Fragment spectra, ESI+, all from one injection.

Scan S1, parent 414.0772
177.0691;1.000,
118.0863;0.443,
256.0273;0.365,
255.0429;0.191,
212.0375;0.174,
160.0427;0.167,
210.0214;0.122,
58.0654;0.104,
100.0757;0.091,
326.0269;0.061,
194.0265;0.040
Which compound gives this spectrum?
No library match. Candidate ion formulas, none certain: C16H20N3O6S2+ (91% of fragment height). The first would be C16H19N3O6S2 as [M+H]+. Under C16H20N3O6S2+: assigned ions: 326.0269 C12H12N3O4S2+, 256.0273 C10H10NO5S+, 255.0429 C10H11N2O4S+, 212.0375 C9H10NO3S+, 210.0214 C9H8NO3S+, 160.0427 C6H10NO2S+, 118.0863 C5H12NO2+, 100.0757 C5H10NO+, 58.0654 C3H8N+. Observed at 5.0 min.

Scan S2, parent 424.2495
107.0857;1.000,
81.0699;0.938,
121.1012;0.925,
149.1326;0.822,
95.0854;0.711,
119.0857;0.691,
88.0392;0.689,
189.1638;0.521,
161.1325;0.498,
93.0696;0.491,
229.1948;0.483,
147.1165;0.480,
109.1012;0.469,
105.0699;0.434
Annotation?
Ion formula probably C23H38NO4S+. Observed at 5.0 min.
Peak assignments: 81.0699 C6H9+; 88.0392 C3H6NO2+; 93.0696 C7H9+; 95.0854 C7H11+; 105.0699 C8H9+; 107.0857 C8H11+; 109.1012 C8H13+; 119.0857 C9H11+; 121.1012 C9H13+; 147.1165 C11H15+; 149.1326 C11H17+; 161.1325 C12H17+; 189.1638 C14H21+; 229.1948 C17H25+

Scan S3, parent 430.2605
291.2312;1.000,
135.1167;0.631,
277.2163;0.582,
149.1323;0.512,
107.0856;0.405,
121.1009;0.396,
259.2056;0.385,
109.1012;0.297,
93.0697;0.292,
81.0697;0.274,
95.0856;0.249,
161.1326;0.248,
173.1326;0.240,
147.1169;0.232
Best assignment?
Likely formula C22H39NO5S ([M+H]+, ion C22H40NO5S+). Observed at 5.0 min.
Peak assignments: 81.0697 C6H9+; 93.0697 C7H9+; 95.0856 C7H11+; 107.0856 C8H11+; 109.1012 C8H13+; 121.1009 C9H13+; 135.1167 C10H15+; 147.1169 C11H15+; 149.1323 C11H17+; 161.1326 C12H17+; 173.1326 C13H17+; 259.2056 C18H27O+; 277.2163 C18H29O2+; 291.2312 C19H31O2+

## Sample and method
Source: Ursus arctos
Instrument: Q Exactive
Study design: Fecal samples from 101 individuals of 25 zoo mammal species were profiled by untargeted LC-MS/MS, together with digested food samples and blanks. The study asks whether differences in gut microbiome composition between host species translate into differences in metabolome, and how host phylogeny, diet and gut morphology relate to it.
Material: feces
Method: LC-MS/MS, Q Exactive, DDA
Extract: 50% methanol
Project: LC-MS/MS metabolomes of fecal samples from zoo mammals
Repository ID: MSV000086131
